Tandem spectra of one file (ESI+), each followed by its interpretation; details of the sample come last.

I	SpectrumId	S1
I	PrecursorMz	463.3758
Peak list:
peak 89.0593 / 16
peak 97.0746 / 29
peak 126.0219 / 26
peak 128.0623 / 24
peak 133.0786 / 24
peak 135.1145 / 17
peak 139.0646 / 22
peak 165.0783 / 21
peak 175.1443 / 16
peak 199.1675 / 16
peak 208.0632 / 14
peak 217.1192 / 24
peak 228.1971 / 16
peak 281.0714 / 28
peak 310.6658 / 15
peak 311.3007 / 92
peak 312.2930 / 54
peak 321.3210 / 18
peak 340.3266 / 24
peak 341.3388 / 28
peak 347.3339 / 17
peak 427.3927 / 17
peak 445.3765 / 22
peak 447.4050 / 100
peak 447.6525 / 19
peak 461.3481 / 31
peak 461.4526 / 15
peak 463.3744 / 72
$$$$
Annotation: Ion formula C29H51O4+; adduct and structure open. A better scan would help confirm this. Much of the strong signal is not assigned to this ion. Elutes at 8.5 min.

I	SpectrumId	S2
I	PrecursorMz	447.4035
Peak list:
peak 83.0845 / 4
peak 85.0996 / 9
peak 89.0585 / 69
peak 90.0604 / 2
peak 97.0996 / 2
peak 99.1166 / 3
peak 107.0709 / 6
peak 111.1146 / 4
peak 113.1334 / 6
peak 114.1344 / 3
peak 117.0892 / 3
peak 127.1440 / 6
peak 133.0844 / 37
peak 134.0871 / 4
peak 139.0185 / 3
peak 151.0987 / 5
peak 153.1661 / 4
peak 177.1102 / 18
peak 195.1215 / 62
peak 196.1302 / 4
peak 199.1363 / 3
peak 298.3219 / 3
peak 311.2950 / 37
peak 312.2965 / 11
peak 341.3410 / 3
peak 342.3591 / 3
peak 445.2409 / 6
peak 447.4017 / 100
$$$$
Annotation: Tentatively 2-[2-[2-(2-octadecoxyethoxy)ethoxy]ethoxy]ethanol, CCCCCCCCCCCCCCCCCCOCCOCCOCCOCCO or a related isomer (C26H54O5, [M+H]+). Likely class: Organooxygen compounds. Estimated probability 0.68. Elutes at 8.5 min.
Candidates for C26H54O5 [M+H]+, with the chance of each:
- 2-[2-[2-(2-octadecoxyethoxy)ethoxy]ethoxy]ethanol, CCCCCCCCCCCCCCCCCCOCCOCCOCCOCCO, p=0.68
- other, p=0.32
Annotated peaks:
- 447.4017 = precursor
- 341.3410 = C22H45O2+
- 195.1215 = C8H19O5+
- 117.0892 = C6H13O2+
- 99.1166 = C7H15+
- 85.0996 = C6H13+
- 83.0845 = C6H11+

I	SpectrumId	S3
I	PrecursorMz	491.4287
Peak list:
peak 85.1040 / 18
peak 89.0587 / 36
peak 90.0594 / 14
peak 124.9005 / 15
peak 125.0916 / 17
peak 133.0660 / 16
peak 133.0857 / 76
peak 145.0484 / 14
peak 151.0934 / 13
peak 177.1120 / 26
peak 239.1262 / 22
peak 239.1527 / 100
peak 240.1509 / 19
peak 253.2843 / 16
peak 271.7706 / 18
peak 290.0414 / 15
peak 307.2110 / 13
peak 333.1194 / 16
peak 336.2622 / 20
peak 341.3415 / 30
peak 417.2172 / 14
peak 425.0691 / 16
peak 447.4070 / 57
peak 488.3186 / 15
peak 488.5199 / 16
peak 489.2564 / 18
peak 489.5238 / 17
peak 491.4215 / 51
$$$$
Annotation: By mass alone: 133.0857 C6H13O3+, 89.0587 C4H9O2+. Often a marker: 133.0857 (polyethylene glycol unit), 89.0587 (polyethylene glycol unit); isomers are possible. Elutes at 8.5 min.

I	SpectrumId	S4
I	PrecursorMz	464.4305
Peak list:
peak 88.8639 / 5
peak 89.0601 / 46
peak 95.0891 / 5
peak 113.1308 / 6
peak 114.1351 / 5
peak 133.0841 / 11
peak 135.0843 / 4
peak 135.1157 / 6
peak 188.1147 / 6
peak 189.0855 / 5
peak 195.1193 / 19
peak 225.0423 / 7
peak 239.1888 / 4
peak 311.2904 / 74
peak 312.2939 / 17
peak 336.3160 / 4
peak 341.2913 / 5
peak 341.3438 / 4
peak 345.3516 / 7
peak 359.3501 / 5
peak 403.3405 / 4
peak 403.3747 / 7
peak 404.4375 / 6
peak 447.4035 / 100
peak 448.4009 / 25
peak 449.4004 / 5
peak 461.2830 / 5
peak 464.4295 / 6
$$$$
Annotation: Best ion formula, uncertain: C26H58NO5+. Estimated probability 0.64. Elutes at 8.5 min.
Candidates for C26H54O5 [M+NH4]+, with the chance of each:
- 2-[2-[2-(2-octadecoxyethoxy)ethoxy]ethoxy]ethanol, CCCCCCCCCCCCCCCCCCOCCOCCOCCOCCO, p=0.31
- other, p=0.69
Annotated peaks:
- 464.4295 = precursor
- 447.4035 = C26H55O5+
- 403.3747 = C24H51O4+
- 359.3501 = C22H47O3+
- 345.3516 = C25H45+
- 135.1157 = C10H15+
- 113.1308 = C8H17+

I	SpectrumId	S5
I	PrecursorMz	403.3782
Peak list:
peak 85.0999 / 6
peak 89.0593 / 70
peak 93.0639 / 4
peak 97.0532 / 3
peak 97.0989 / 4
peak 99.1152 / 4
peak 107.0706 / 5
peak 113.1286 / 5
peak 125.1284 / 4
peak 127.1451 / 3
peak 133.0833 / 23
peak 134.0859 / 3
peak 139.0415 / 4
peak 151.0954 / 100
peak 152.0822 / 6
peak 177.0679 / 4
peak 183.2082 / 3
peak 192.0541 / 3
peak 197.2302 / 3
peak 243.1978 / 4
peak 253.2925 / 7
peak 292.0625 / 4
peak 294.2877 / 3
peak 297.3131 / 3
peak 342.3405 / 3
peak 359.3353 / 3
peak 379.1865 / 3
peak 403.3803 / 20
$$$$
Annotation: C24H51O4+; most likely C24H50O4 as [M+H]+. No structure assigned. A better scan would help confirm this. Estimated probability 0.91. Elutes at 8.5 min.
Candidates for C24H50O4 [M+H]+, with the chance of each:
- 2-[2-(2-octadecoxyethoxy)ethoxy]ethanol, CCCCCCCCCCCCCCCCCCOCCOCCOCCO, p=0.39
- 1-[2-[2-(2-nonoxyethoxy)ethoxy]ethoxy]nonane, CCCCCCCCCOCCOCCOCCOCCCCCCCCC, p=0.03
- other, p=0.58
Annotated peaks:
- 403.3803 = precursor
- 151.0954 = C6H15O4+
- 107.0706 = C4H11O3+
- 85.0999 = C6H13+

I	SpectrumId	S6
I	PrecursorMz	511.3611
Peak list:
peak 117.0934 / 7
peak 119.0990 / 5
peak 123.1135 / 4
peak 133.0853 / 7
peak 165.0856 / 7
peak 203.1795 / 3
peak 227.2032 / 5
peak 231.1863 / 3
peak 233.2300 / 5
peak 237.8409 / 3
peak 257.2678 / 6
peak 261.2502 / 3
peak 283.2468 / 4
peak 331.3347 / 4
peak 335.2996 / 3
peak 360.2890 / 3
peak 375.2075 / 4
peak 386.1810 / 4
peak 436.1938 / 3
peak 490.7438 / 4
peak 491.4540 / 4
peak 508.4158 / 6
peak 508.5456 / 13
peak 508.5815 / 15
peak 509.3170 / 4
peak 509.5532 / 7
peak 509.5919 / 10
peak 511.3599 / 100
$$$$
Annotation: Best ion formula, uncertain: C27H52NaO7+. Another ion of the same compound would help confirm this. Elutes at 8.5 min.

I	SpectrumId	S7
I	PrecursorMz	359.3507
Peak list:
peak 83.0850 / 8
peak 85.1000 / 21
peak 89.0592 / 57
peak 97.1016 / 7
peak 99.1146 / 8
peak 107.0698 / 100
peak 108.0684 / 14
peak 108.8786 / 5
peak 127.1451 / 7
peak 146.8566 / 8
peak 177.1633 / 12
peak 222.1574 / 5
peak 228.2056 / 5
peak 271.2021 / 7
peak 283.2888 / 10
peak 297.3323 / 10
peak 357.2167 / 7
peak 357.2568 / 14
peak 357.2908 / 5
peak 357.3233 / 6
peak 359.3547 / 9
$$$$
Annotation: C22H47O3+; most likely C22H46O3 as [M+H]+. No structure assigned. A better scan would help confirm this. Estimated probability 0.91. Elutes at 8.6 min.
Candidates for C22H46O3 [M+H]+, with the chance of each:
- 2-(2-octadecoxyethoxy)ethanol, CCCCCCCCCCCCCCCCCCOCCOCCO, p=0.44
- 2-[2-(16-methylheptadecoxy)ethoxy]ethanol, CC(C)CCCCCCCCCCCCCCCOCCOCCO, p=0.05
- other, p=0.51
Annotated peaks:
- 177.1633 = C13H21+
- 107.0698 = C4H11O3+
- 97.1016 = C7H13+
- 85.1000 = C6H13+
- 83.0850 = C6H11+

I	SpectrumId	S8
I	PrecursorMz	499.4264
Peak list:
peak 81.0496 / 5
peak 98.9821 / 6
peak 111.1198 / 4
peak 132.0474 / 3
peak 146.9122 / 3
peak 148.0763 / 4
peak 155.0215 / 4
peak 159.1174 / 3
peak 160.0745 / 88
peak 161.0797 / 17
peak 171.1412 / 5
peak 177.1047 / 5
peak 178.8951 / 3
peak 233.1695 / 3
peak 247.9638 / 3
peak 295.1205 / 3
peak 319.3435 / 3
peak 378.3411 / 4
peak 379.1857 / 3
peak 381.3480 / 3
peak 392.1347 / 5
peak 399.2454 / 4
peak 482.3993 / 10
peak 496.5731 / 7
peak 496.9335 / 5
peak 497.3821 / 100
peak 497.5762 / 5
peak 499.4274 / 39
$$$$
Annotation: Ion formula C32H55N2O2+; adduct and structure open. A better scan would help confirm this. Elutes at 8.6 min.

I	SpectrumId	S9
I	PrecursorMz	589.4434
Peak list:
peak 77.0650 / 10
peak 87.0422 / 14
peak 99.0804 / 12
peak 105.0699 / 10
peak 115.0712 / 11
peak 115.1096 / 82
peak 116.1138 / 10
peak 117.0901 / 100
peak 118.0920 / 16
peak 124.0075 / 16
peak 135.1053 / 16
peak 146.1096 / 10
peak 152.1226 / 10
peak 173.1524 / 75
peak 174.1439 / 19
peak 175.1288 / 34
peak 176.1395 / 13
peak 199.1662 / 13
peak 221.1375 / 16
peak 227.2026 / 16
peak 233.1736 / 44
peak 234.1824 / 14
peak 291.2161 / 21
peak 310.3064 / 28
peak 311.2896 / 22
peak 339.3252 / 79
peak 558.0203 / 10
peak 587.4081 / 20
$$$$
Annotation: Best ion formula, uncertain: C36H61O6+. A better scan would help confirm this. Estimated probability 0.77. Elutes at 8.6 min.
Annotated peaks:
- 339.3252 = C22H43O2+
- 291.2161 = C15H31O5+
- 233.1736 = C12H25O4+
- 173.1524 = C10H21O2+
- 117.0901 = C6H13O2+
- 105.0699 = C8H9+
- 99.0804 = C6H11O+

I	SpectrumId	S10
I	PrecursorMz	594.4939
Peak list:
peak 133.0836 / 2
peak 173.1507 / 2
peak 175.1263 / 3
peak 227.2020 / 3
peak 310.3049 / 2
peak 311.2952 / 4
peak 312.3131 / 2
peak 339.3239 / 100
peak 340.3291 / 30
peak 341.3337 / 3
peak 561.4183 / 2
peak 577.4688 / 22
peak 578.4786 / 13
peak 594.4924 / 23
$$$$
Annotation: Best ion formula, uncertain: C32H68NO8+. Another ion of the same compound would help confirm this. Much of the strong signal is not assigned to this ion. Elutes at 8.6 min.

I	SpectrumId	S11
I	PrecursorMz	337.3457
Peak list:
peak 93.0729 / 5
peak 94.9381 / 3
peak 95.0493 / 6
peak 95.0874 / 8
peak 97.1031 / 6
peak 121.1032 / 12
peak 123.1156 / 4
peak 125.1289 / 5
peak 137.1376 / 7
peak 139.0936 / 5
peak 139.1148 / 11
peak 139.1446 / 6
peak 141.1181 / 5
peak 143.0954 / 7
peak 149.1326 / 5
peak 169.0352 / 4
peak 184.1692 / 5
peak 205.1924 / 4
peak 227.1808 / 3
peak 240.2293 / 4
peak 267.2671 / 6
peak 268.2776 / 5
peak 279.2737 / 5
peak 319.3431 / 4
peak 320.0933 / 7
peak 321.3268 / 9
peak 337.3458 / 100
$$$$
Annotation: Ion formula C23H45O+; adduct and structure open. A better scan would help confirm this. Elutes at 8.6 min.

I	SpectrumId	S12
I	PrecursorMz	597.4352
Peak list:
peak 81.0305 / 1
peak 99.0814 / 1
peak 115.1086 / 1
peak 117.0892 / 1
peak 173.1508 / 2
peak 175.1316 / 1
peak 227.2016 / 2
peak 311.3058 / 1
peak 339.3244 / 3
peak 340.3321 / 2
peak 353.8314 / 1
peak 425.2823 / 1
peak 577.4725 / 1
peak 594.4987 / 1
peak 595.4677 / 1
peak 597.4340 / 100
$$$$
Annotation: Best ion formula, uncertain: C32H62NaO8+. Another ion of the same compound would help confirm this. Elutes at 8.7 min.

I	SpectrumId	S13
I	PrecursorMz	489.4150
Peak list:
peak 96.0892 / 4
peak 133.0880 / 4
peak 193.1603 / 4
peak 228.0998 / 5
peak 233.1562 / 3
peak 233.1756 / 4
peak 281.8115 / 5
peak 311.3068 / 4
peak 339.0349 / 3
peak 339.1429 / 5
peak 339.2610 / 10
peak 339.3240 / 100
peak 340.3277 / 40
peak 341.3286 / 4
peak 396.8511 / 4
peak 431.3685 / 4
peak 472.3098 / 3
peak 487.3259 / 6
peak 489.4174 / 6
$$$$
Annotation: C28H57O6+; most likely C28H56O6 as [M+H]+. No structure assigned. Likely class: Fatty Acyls. A better scan would help confirm this. Estimated probability 0.88. Elutes at 8.7 min.
Candidates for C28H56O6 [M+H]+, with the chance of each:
- CCCCCCCCCCCCCCCCCCCC(=O)OCCOCCOCCOCCO (in silico), p=0.11
- other, p=0.89
Annotated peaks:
- 489.4174 = precursor
- 339.3240 = C22H43O2+

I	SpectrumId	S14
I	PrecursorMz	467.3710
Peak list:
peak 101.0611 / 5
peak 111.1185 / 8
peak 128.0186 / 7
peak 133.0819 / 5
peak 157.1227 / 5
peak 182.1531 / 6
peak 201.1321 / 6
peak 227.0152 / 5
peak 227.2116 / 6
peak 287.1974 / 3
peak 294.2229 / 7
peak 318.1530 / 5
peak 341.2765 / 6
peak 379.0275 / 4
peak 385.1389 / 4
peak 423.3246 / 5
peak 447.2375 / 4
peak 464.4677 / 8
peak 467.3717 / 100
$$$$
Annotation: Best ion formula, uncertain: C26H52NaO5+. Another ion of the same compound would help confirm this. Elutes at 8.7 min.

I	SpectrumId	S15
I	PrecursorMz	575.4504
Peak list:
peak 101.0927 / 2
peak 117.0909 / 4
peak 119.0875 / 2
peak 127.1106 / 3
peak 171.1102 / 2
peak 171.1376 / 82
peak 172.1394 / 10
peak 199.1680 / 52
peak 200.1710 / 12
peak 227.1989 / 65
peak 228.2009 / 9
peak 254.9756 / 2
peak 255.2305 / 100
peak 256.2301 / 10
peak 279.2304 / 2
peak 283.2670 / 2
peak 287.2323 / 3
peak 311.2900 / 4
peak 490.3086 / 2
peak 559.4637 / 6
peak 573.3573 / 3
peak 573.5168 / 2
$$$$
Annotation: Best ion formula, uncertain: C32H63O8+. Estimated probability 0.64. Elutes at 8.7 min.
Candidates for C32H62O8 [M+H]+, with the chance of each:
- CCCCCCCCCCCCCC(=O)OCCOCCOCCOCCOCCOC(=O)CCCCCCC (in silico), p=0.16
- other, p=0.84
Annotated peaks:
- 255.2305 = C16H31O2+
- 227.1989 = C14H27O2+
- 199.1680 = C12H23O2+
- 171.1376 = C10H19O2+

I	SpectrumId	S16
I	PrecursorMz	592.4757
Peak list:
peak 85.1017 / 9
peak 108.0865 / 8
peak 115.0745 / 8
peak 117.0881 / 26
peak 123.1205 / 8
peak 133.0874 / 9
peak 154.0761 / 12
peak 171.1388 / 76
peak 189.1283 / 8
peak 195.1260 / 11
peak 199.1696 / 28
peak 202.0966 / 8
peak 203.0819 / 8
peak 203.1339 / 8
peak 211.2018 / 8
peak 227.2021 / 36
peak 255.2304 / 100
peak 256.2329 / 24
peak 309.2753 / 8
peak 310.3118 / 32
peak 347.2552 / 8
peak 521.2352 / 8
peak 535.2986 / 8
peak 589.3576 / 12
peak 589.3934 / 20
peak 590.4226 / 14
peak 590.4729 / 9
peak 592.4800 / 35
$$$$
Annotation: Best ion formula, uncertain: C32H66NO8+. A better scan would help confirm this. Elutes at 8.7 min.

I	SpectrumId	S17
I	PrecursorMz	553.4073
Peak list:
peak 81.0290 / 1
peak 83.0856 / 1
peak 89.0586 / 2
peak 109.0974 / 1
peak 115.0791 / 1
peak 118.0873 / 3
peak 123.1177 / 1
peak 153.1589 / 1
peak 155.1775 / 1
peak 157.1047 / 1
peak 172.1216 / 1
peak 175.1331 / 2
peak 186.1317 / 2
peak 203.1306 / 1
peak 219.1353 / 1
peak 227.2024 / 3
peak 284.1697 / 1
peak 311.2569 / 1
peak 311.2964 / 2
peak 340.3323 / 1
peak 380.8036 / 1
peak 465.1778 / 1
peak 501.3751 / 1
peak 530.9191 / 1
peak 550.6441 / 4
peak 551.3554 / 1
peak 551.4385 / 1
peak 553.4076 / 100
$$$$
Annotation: Best ion formula, uncertain: C30H58NaO7+. Another ion of the same compound would help confirm this. Elutes at 8.7 min.

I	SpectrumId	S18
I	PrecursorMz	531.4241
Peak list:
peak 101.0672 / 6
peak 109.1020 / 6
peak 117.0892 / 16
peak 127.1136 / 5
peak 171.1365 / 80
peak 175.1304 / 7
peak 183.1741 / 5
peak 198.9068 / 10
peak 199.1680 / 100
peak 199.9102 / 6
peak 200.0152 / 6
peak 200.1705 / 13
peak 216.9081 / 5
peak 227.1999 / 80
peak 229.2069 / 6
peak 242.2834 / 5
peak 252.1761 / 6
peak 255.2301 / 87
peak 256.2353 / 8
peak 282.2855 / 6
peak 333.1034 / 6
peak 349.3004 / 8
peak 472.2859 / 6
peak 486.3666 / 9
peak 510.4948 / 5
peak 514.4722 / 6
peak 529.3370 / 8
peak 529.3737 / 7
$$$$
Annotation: Best ion formula, uncertain: C30H59O7+. Estimated probability 0.59. Elutes at 8.8 min.
Candidates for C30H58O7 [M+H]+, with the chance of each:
- CCCCCCCCCCCC(=O)OCCOCCOCCOCCOC(=O)CCCCCCCCC, p=0.48
- other, p=0.52
Annotated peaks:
- 255.2301 = C16H31O2+
- 227.1999 = C14H27O2+
- 199.1680 = C12H23O2+
- 183.1741 = C12H23O+
- 171.1365 = C10H19O2+
- 117.0892 = C6H13O2+

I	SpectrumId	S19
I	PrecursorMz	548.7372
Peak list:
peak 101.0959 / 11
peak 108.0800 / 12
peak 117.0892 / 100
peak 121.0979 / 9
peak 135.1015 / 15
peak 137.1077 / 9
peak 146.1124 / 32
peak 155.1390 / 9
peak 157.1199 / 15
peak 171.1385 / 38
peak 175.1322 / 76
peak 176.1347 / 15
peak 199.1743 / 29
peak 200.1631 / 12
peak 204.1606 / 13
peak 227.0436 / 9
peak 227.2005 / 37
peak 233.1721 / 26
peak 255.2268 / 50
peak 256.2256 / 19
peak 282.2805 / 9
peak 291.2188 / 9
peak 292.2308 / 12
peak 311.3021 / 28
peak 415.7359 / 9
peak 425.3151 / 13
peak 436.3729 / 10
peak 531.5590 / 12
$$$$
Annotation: By mass alone: 135.1015 C6H15O3+, 108.0800 C7H10N+, 101.0959 C6H13O+. Elutes at 8.8 min.

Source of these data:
Organism: Homo sapiens
Acquired on: maXis
Study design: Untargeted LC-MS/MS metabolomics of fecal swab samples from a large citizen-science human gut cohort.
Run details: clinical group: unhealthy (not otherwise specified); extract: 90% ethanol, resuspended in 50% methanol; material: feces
Title: AmericanGut3K dataset
